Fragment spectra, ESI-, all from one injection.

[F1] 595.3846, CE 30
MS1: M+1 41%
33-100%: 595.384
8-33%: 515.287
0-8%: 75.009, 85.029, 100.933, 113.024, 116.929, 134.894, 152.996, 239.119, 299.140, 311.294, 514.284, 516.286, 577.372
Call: No confident formula. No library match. Observed at 318 s.

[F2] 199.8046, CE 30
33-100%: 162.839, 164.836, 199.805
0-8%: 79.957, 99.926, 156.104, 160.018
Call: Reads as inorganic or metal-containing ion. A better scan would help confirm this. Observed at 318 s.

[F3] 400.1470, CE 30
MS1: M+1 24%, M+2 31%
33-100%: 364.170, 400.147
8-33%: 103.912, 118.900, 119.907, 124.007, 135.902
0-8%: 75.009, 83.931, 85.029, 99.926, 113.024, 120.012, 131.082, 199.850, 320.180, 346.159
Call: Neutral losses: HCl to 364.170. No confident formula. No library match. Observed at 318 s.

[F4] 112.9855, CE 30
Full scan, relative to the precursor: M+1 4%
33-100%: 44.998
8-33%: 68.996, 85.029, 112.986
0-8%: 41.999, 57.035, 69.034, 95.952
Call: The ion is C2F3O2-. Much of the strong signal is not assigned to this ion. Observed at 319 s.

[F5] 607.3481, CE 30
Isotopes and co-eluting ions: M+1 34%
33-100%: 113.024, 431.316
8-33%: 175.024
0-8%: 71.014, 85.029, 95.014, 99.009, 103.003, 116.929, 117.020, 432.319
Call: Best ion formula, uncertain: C33H51O10-. Observed at 319 s.
Assigned peaks: m/z 431.316 C27H43O4- (loss of C6H8O6); m/z 175.024 C6H7O6-; m/z 113.024 C5H5O3-; m/z 103.003 C3H3O4-; m/z 85.029 C4H5O2-

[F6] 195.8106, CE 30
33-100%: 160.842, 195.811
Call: Reads as inorganic or metal-containing ion. A better scan would help confirm this. Observed at 319 s.

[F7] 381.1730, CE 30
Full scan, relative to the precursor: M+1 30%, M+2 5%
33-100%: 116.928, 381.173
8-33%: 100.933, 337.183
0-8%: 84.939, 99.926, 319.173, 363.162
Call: Reads as chromium adduct ion (CrC18H33O5-). Observed at 320 s.

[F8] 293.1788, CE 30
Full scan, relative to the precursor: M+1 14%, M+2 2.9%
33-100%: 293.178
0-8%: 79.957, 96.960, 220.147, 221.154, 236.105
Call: Tentatively Myristyl sulfate, CCCCCCCCCCCCCCOS(=O)(=O)O or a related isomer (C14H30O4S, [M-H]-). Class: Organic sulfuric acids and derivatives. Observed at 320 s.
Assigned peaks: m/z 293.178 precursor; m/z 221.154 C14H21O2- (loss of H8O2S); m/z 96.960 HO4S- (loss of C14H28)
Chance of each structure for C14H30O4S [M-H]-: Myristyl sulfate, CCCCCCCCCCCCCCOS(=O)(=O)O, p=51%; sodium-tetradecyl-sulfate, CCCCC(CC)CCC(CC(C)C)OS(=O)(=O)O, p=11%; other, p=38%

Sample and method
Species: Mus musculus
Instrument: Thermo Orbitrap Exploris 120
Material: ileal contents
Extract: 80% methanol-water
Dose: 0 mg/kg
Time: 8 weeks
Treatment: saline control (gavage)
Strain: C57BL/6J
Project: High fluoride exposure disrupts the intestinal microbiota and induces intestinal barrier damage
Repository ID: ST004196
